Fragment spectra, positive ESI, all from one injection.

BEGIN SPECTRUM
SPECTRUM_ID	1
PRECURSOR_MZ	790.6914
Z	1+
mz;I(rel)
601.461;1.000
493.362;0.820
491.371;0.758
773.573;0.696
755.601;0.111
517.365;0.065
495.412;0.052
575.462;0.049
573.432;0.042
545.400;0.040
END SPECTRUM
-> Tentative composition C49H92NO6+. A better scan would help confirm this. Much of the strong signal is not assigned to this ion. RT 1566 s.

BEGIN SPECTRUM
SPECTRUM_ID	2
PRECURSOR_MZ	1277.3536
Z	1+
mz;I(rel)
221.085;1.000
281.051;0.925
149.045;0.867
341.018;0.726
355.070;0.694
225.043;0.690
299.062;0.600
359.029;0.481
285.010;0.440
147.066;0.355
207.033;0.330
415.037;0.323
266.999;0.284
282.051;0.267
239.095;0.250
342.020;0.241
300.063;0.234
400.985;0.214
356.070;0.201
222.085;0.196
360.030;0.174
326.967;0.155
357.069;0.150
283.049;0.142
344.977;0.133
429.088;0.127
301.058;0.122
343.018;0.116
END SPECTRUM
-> Small ions: 149.045 C5H9O5+, 147.066 C6H11O4+. RT 1561 s.

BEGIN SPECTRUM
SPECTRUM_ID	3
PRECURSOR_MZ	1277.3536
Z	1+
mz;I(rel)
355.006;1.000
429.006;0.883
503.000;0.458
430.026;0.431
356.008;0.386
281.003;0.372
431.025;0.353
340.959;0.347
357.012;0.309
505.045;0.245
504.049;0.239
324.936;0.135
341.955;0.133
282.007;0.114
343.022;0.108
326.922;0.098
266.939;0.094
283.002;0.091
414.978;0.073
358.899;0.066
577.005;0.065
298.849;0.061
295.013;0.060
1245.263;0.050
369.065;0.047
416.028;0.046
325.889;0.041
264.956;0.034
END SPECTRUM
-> Reads as siloxane background ion. A better scan would help confirm this. RT 1561 s.

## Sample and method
Source: Homo sapiens
MS platform: LTQ Velos ETD
Study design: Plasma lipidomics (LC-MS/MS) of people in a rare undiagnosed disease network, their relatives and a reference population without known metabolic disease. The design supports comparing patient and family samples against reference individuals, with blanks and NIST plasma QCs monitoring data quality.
Method: LC-MS/MS lipidomics positive mode
Material: blood plasma
Clinical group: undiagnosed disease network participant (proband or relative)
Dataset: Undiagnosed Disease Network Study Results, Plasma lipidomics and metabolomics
